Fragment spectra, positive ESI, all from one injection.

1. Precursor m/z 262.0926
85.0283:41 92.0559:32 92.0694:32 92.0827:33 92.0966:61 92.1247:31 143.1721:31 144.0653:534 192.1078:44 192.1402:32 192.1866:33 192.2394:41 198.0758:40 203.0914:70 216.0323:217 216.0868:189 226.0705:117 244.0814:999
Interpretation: Likely formula C10H15NO7 ([M+H]+, ion C10H16NO7+). It comes off at 1.9 min.
Ranked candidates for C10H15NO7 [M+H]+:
- 2-(3-carboxypropanoylamino)hexanedioic acid, O=C(O)CCCC(NC(=O)CCC(=O)O)C(=O)O, p=33%
- other, p=67%
Annotated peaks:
- 244.0814 C10H14NO6+ (loss of H2O)
- 226.0705 C10H12NO5+ (loss of 2 H2O)
- 216.0868 C9H14NO5+ (loss of CH2O2)
- 203.0914 C9H15O5+ (loss of CHNO2)
- 144.0653 C6H10NO3+ (loss of C4H6O4)
- 85.0283 C4H5O2+ (loss of C6H11NO5)

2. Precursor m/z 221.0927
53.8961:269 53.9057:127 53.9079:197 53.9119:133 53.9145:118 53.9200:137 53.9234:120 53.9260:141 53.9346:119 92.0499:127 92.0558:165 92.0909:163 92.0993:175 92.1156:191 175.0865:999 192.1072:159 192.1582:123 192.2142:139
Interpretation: Ion formula probably C11H13N2O3+. A better scan would help confirm this. Some main peaks are unassigned, so the spectrum may be mixed. It comes off at 2.3 min.

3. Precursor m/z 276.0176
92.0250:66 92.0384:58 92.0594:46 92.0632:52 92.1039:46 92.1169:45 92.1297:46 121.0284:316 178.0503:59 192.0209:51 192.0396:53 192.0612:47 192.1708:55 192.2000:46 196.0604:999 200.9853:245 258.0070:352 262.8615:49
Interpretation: Tentatively 4-Hydroxyhippuric acid sulfate, O=C(O)CNC(=O)c1cccc(OS(=O)(=O)O)c1 (C9H9NO7S, [M+H]+). It comes off at 2.6 min.
Ranked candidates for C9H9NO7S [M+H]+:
- 4-Hydroxyhippuric acid sulfate, O=C(O)CNC(=O)c1cccc(OS(=O)(=O)O)c1, p=53%
- O=C(O)CNC(=O)c1ccccc1OS(=O)(=O)O (in silico), p=5%
- other, p=42%
Annotated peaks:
- 258.0070 C9H8NO6S+ (loss of H2O)
- 200.9853 C7H5O5S+ (loss of C2H5NO2)
- 196.0604 C9H10NO4+ (loss of SO3)
- 178.0503 C9H8NO3+ (loss of H2O4S)
- 121.0284 C7H5O2+ (loss of C2H5NO5S)

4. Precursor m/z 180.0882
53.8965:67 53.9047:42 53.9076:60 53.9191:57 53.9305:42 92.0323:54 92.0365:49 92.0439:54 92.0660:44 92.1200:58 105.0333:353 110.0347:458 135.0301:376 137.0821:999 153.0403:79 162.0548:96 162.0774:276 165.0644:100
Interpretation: Tentatively CN(C)c1nc2nc[nH]c2c(=O)[nH]1 (C7H9N5O, [M+H]+). It comes off at 2.8 min.
Ranked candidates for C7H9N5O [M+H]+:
- CN(C)c1nc2nc[nH]c2c(=O)[nH]1, p=59%
- 6-(dimethylamino)-3,7-dihydropurin-2-one, CN(C)c1nc(=O)[nH]c2nc[nH]c12, p=4%
- other, p=37%
Annotated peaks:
- 165.0644 C6H7N5O+•
- 162.0774 C7H8N5+ (loss of H2O)
- 137.0821 C6H9N4+ (loss of HNCO)
- 135.0301 C5H3N4O+ (loss of C2H7N)
- 110.0347 C4H4N3O+ (loss of C3H6N2)

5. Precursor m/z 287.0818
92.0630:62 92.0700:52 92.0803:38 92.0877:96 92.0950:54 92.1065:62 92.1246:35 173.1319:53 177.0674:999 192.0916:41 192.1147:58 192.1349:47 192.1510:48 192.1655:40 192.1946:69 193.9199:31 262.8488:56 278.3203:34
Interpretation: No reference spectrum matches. No confident formula. It comes off at 3.1 min.

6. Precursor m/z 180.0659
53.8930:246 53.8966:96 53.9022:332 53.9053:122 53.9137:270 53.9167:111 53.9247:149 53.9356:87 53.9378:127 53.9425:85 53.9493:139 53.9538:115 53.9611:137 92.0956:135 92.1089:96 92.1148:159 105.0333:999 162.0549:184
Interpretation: Tentatively Hippuric acid, O=C(O)CNC(=O)c1ccccc1 or a related isomer (C9H9NO3, [M+H]+). Some main peaks are unassigned, so the spectrum may be mixed. It comes off at 3.6 min.

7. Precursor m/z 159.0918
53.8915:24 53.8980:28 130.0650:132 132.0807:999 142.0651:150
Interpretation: Likely formula C10H10N2 ([M+H]+, ion C10H11N2+). It comes off at 3.8 min.
Ranked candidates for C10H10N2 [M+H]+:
- 1,2,3,4-tetrahydropyrrolo[2,3-b]indole, c1ccc2c3c([nH]c2c1)NCC3, p=15%
- other, p=85%
Annotated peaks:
- 142.0651 C10H8N+ (loss of NH3)
- 132.0807 C9H10N+ (loss of HCN)
- 130.0650 C9H8N+ (loss of CH3N)

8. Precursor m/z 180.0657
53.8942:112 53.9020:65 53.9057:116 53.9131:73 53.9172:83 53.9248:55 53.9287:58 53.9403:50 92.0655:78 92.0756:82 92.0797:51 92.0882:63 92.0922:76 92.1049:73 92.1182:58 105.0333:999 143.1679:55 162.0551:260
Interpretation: Tentatively Hippuric acid, O=C(O)CNC(=O)c1ccccc1 or a related isomer (C9H9NO3, [M+H]+). Likely class: Benzene and substituted derivatives. It comes off at 4.5 min.
Ranked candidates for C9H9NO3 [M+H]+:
- Hippuric acid, O=C(O)CNC(=O)c1ccccc1, p=30%
- other, p=70%
Annotated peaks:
- 162.0551 C9H8NO2+ (loss of H2O)
- 105.0333 C7H5O+ (loss of C2H5NO2)

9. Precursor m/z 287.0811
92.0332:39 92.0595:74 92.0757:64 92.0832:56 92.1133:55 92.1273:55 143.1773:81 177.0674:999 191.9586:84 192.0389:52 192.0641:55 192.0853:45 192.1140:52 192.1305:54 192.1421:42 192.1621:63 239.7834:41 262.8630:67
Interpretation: Ion formula probably C9H21O6P2+. A better scan would help confirm this. It comes off at 4.5 min.
Ranked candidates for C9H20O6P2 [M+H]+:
- CCC1(COP(C)(=O)OC)COP(C)(=O)OC1, p=24%
- other, p=76%
Annotated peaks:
- 177.0674 C7H14O3P+ (loss of C2H7O3P)

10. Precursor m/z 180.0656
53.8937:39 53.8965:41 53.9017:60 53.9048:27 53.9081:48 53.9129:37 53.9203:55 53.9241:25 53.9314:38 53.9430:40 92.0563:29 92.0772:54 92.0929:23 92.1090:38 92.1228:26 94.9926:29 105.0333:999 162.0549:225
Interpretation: Tentatively Hippuric acid, O=C(O)CNC(=O)c1ccccc1 (C9H9NO3, [M+H]+). A better scan would help confirm this. It comes off at 5.2 min.
Ranked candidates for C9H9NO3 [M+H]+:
- Hippuric acid, O=C(O)CNC(=O)c1ccccc1, p=59%
- other, p=41%
Annotated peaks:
- 162.0549 C9H8NO2+ (loss of H2O)
- 105.0333 C7H5O+ (loss of C2H5NO2)

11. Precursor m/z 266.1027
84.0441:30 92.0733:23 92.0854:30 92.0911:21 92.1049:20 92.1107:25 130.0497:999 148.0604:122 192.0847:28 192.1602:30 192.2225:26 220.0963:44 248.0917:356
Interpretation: Tentatively N-Phenylacetylglutamic acid, O=C(O)CCC(NC(=O)Cc1ccccc1)C(=O)O (C13H15NO5, [M+H]+). It comes off at 5.5 min.
Ranked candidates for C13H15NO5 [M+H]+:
- N-Phenylacetylglutamic acid, O=C(O)CCC(NC(=O)Cc1ccccc1)C(=O)O, p=50%
- other, p=50%
Annotated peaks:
- 248.0917 C13H14NO4+ (loss of H2O)
- 220.0963 C12H14NO3+ (loss of CH2O2)
- 148.0604 C5H10NO4+ (loss of C8H6O)
- 130.0497 C5H8NO3+ (loss of C8H8O2)

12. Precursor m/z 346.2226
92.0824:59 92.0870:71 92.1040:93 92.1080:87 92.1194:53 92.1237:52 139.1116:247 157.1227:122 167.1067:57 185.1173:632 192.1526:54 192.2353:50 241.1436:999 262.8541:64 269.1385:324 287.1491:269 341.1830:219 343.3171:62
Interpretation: The ion is C17H32NO6+. A better scan would help confirm this. It comes off at 5.9 min.
Annotated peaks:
- 287.1491 C14H23O6+ (loss of C3H9N)
- 269.1385 C14H21O5+ (loss of C3H11NO)
- 241.1436 C13H21O4+ (loss of C4H11NO2)
- 185.1173 C10H17O3+ (loss of C7H15NO3)
- 167.1067 C10H15O2+ (loss of C7H17NO4)
- 157.1227 C9H17O2+ (loss of C8H15NO4)
- 139.1116 C9H15O+

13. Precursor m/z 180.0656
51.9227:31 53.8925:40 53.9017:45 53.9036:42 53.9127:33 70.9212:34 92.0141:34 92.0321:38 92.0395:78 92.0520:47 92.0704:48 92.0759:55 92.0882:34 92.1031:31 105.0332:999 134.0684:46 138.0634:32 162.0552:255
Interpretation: Tentatively Hippuric acid, O=C(O)CNC(=O)c1ccccc1 or a related isomer (C9H9NO3, [M+H]+). A better scan would help confirm this. It comes off at 6.1 min.
Ranked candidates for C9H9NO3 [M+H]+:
- Hippuric acid, O=C(O)CNC(=O)c1ccccc1, p=10%
- other, p=90%
Annotated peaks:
- 162.0552 C9H8NO2+ (loss of H2O)
- 105.0332 C7H5O+ (loss of C2H5NO2)

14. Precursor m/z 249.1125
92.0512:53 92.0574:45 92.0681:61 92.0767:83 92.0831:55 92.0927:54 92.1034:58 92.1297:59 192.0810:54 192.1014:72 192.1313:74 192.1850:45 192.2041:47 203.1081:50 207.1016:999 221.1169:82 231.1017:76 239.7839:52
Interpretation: The ion is C14H17O4+. A better scan would help confirm this. It comes off at 6.3 min.
Annotated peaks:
- 231.1017 C14H15O3+ (loss of H2O)
- 221.1169 C13H17O3+ (loss of CO)
- 207.1016 C12H15O3+ (loss of C2H2O)

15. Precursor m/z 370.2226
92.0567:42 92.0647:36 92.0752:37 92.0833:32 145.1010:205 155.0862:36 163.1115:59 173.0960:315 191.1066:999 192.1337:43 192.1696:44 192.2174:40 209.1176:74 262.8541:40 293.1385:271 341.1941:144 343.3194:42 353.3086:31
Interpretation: Likely formula C19H28O6 ([M+NH4]+, ion C19H32NO6+). It comes off at 6.5 min.
Annotated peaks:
- 341.1941 C18H29O6+ (loss of CH3N)
- 293.1385 C16H21O5+ (loss of C3H11NO)
- 209.1176 C12H17O3+ (loss of C7H15NO3)
- 191.1066 C12H15O2+ (loss of C7H17NO4)
- 173.0960 C12H13O+ (loss of C7H19NO5)
- 163.1115 C11H15O+
- 145.1010 C11H13+

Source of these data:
Organism or sample type: Homo sapiens
Instrument: LTQ Orbitrap
Treatment: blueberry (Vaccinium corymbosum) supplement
Method: positive ionization, DDA, LTQ Orbitrap
Material: urine
Time: 30 min
Study: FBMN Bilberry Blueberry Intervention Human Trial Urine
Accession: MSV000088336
